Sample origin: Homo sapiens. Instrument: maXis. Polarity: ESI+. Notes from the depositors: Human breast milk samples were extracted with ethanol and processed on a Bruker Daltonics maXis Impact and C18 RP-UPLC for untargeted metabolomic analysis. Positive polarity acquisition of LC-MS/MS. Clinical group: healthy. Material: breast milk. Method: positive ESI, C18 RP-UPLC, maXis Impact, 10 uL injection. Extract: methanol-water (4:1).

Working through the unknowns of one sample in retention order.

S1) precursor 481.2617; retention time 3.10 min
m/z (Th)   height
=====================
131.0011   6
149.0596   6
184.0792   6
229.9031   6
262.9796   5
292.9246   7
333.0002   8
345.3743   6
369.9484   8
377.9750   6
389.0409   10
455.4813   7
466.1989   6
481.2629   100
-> Ion formula C20H42NaO11+; adduct and structure open. This ion alone may not settle the call.

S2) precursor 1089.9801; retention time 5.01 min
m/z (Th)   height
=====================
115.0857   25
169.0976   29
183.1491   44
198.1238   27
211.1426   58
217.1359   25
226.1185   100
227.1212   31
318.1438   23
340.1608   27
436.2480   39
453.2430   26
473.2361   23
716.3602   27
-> Not annotated.

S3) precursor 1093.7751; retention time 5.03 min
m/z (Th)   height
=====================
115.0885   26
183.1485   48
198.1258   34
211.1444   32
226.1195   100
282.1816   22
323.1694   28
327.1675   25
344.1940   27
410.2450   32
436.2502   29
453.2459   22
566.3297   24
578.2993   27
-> No annotation.

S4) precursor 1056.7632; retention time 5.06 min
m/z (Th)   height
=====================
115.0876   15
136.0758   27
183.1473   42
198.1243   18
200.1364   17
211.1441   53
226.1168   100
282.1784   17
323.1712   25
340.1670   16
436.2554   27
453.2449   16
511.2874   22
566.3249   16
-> By mass alone: 136.0758 C8H10NO+. Possible markers: 136.0758 (tyrosine immonium).

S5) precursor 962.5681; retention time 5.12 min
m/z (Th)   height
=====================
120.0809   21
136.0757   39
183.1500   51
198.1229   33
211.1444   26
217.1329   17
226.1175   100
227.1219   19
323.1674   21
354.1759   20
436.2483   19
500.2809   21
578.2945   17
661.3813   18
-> By mass alone: 136.0757 C8H10NO+, 120.0809 C8H10N+. Possible markers: 136.0757 (tyrosine immonium), 120.0809 (phenylalanine immonium).

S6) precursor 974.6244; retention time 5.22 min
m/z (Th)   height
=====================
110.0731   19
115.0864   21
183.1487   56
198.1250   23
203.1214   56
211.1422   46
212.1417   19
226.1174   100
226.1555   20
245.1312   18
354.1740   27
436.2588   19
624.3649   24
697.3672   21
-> By mass alone: 115.0864 C5H11N2O+.

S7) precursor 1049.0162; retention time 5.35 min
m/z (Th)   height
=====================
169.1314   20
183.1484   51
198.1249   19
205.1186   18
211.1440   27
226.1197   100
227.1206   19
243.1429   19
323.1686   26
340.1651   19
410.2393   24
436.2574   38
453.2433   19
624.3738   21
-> Not annotated.

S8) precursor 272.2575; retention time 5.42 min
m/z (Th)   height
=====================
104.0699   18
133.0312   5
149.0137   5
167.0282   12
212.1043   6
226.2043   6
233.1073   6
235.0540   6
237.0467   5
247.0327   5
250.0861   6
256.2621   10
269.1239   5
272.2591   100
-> Tentative composition C16H34NO2+.
